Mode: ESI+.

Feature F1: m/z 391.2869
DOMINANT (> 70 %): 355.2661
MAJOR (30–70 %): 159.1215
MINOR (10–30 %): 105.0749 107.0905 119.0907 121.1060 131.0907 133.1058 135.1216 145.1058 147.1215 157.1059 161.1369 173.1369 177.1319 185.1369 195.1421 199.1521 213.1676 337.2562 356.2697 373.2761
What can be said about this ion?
The ion is C24H39O4+. This scan alone may not settle the call. Much of the strong signal is not assigned to this ion. Observed at 5.1 min.

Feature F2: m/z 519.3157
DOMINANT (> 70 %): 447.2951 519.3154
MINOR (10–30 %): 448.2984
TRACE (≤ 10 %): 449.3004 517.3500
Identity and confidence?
Likely formula C24H48O10 ([M+Na]+, ion C24H48NaO10+). Likely class: Carboxylic acids and derivatives. (p = 0.85). Observed at 5.2 min.
Possible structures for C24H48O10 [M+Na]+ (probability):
- CC(O)COC(C)COC(C)COC(C)COC(C)COC(C)COC(C)COCCC(=O)O 0.22
- CC(O)COC(C)COC(C)COC(C)COC(C)COC(C)COC(C)COC(C)C(=O)O (in silico) 0.04
- CCCCCCCOCCOCCOCCOCCOCCOCCOCCOCCC(=O)O 0.03
- CC(CO)OCC(C)OCC(C)OCC(C)OCC(C)OCC(C)OCC(C)OCCC(=O)O (in silico) 0.03
- something else 0.68

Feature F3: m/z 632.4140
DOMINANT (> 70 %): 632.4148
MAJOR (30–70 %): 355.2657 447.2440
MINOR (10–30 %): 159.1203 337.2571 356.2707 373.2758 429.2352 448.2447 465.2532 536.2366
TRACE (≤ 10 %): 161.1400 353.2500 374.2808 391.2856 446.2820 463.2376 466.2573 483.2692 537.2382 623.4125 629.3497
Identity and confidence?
Fragments with one fitting formula: 161.1400 C6H17N4O+. No confident formula. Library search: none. Observed at 5.2 min.

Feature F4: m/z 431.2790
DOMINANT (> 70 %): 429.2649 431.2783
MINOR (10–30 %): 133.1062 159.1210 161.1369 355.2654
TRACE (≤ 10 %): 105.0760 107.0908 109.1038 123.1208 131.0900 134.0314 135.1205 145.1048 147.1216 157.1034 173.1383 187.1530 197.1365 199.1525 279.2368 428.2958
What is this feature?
The ion is C24H40NaO5+. Observed at 5.2 min.

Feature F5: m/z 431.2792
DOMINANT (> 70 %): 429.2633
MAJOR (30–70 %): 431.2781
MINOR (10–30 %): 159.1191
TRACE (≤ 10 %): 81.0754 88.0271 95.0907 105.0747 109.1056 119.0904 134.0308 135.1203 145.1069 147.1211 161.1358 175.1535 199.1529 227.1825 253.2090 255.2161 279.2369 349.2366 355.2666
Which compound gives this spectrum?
The ion is C24H40NaO5+. Observed at 5.2 min.

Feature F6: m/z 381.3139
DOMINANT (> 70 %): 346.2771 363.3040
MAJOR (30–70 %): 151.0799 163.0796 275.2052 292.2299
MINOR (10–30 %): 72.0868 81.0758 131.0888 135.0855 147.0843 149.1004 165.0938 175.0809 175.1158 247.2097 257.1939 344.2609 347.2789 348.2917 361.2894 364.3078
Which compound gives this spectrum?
Ion formula probably C22H41N2O3+. This scan alone may not settle the call. Much of the strong signal is not assigned to this ion. Observed at 5.2 min.

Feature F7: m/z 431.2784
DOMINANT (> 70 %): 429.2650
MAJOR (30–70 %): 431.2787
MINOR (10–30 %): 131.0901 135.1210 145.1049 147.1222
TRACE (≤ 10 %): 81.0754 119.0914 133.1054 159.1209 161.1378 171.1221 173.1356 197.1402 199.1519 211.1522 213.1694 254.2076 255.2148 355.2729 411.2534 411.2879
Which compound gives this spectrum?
Ion formula probably C24H40NaO5+. Observed at 5.3 min.

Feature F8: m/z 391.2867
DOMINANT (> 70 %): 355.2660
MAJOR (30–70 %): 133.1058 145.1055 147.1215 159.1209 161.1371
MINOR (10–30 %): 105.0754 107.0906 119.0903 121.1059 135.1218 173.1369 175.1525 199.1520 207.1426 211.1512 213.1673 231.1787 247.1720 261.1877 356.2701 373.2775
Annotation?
The ion is C24H39O4+. This scan alone may not settle the call. Much of the strong signal is not assigned to this ion. Observed at 5.3 min.

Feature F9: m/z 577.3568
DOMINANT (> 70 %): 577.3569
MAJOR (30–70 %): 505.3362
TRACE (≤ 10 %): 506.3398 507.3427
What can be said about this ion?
Likely formula C27H54O11 ([M+Na]+, ion C27H54NaO11+). This ion alone may not settle the call. (p = 0.83). Observed at 5.4 min.

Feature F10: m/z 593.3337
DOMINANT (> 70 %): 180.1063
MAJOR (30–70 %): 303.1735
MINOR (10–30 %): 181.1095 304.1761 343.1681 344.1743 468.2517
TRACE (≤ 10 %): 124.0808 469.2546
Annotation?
The ion is C33H45N4O6+. Observed at 5.4 min.

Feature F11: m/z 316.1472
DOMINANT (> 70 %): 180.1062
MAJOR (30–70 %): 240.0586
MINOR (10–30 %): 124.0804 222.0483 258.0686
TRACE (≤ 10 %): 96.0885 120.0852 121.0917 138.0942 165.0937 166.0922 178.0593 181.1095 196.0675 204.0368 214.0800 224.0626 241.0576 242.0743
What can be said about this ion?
Likely calcium adduct ion: CaC13H26NO5+. (p = 0.51). Observed at 5.4 min.

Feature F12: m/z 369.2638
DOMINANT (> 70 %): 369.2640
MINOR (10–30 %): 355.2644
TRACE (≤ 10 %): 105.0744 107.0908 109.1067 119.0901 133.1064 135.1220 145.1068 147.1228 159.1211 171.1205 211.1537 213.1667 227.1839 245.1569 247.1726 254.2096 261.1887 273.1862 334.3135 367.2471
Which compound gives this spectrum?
Ion formula probably C21H37O5+. This ion alone may not settle the call. Observed at 5.5 min.

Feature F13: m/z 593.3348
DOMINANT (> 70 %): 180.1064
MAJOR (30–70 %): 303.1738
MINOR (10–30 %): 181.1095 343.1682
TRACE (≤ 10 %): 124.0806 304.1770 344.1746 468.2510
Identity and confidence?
The ion is C33H45N4O6+. Observed at 5.5 min.

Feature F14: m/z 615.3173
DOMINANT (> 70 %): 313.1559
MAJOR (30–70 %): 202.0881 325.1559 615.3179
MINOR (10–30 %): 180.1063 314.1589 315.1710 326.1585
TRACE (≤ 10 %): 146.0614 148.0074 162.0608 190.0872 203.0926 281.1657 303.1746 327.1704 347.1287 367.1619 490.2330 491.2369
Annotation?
[M+Na]+ of C33H44N4O6; best candidate, uncertain: Urobilinogen, CCC1=C(C)C(Cc2[nH]c(Cc3[nH]c(CC4NC(=O)C(C)=C4CC)c(C)c3CCC(=O)O)c(CCC(=O)O)c2C)NC1=O. (p = 0.56). Observed at 5.5 min.
Possible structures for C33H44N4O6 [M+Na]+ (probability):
- Urobilinogen, CCC1=C(C)C(Cc2[nH]c(Cc3[nH]c(CC4NC(=O)C(C)=C4CC)c(C)c3CCC(=O)O)c(CCC(=O)O)c2C)NC1=O 0.56
- CCC1=C(C)C(Cc2[nH]c(Cc3[nH]c(CC4NC(=O)C(CC)=C4C)c(C)c3CCC(=O)O)c(CCC(=O)O)c2C)NC1=O 0.16
- something else 0.28
Peaks:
- m/z 146.0614 C9H8NO+
- m/z 202.0881 C12H12NO2+
- m/z 615.3179 C33H44N4NaO6+ precursor

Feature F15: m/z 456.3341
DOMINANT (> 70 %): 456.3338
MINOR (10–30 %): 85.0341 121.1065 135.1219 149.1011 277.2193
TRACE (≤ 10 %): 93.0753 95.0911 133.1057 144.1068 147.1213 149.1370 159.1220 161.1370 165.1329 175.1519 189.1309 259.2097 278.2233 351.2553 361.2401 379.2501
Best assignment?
Ion formula probably C25H46NO6+. Observed at 5.6 min.

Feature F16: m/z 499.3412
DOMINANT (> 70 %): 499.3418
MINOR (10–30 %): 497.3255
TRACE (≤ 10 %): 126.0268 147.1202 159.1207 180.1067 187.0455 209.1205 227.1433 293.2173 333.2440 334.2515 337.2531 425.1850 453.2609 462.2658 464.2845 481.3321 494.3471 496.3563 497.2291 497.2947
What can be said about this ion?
Ion formula probably C29H48NaO5+. This scan alone may not settle the call. Observed at 5.6 min.

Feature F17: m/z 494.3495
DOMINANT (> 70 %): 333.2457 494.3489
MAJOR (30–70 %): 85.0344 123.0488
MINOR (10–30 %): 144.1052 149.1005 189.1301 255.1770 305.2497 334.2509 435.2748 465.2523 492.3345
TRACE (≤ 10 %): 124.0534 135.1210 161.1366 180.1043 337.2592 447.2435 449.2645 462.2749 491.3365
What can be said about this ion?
Ion formula probably C28H48NO6+. Observed at 5.6 min.

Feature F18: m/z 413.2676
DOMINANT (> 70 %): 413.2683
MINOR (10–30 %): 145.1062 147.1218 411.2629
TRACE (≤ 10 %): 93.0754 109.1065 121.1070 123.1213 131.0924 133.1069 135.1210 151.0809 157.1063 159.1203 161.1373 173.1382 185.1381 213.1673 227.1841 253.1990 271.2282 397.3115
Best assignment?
Ion formula probably C24H38NaO4+. Observed at 5.6 min.

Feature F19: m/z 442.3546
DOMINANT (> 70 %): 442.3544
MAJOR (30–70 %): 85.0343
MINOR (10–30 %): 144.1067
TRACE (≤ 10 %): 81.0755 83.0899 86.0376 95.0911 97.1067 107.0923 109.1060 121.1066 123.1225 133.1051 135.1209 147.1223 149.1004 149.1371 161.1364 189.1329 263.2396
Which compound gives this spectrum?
Ion formula probably C25H48NO5+. Observed at 5.7 min.

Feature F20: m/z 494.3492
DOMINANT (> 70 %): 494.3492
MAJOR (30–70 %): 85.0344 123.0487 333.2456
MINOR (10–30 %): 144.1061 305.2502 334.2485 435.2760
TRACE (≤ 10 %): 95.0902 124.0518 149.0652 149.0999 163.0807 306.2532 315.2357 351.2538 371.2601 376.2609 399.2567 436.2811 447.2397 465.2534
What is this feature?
Ion formula probably C28H48NO6+. This scan alone may not settle the call. Observed at 5.7 min.

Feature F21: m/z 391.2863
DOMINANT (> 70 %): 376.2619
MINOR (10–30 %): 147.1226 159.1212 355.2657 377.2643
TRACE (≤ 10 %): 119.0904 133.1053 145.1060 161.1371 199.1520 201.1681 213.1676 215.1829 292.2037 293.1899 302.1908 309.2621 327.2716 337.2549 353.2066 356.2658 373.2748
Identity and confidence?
The ion is C24H39O4+. This scan alone may not settle the call. (p = 0.96). Observed at 5.7 min.
Possible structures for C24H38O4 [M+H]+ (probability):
- 7alpha-hydroxy-3-oxo-5beta-cholan-24-oate, CC(CCC(=O)O)C1CCC2C3C(O)CC4CC(=O)CCC4(C)C3CCC12C 0.10
- 12alpha-hydroxy-3-oxo-5beta-cholan-24-oate, CC(CCC(=O)O)C1CCC2C3CCC4CC(=O)CCC4(C)C3CC(O)C12C 0.05
- 3a,7k-chenodeoxy-cholic-acid, CC(CCC(=O)O)C1CCC2C3C(=O)CC4CC(O)CCC4(C)C3CCC12C 0.03
- something else 0.82
Peaks:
- m/z 293.1899 C21H25O+ (loss of C3H14O3)
- m/z 309.2621 C23H33+ (loss of CH6O4)
- m/z 327.2716 C23H35O+ (loss of CH2O2 + H2O)
- m/z 337.2549 C24H33O+ (loss of 3 H2O)
- m/z 355.2657 C24H35O2+ (loss of 2 H2O)
- m/z 373.2748 C24H37O3+ (loss of H2O)

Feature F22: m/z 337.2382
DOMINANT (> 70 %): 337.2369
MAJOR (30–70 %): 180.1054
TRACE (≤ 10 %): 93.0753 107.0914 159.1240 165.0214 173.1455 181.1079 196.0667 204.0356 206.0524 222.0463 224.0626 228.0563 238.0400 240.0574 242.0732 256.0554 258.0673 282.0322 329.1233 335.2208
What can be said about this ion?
Ion formula probably C20H33O4+. This scan alone may not settle the call. Observed at 5.7 min.

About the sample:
Organism or sample type: Mus musculus
Acquired on: impact
Preparation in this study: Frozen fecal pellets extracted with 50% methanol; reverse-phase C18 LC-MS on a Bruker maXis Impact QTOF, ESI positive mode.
Method: LC-MS C18 positive ESI, maXis Impact
Health: healthy
Material: feces
Time: day 49 post-infection
Latitude and longitude as deposited: 32.84 N, 117.26 W
Infection phase: post
Extract: 50% methanol
Treatment: uninfected control
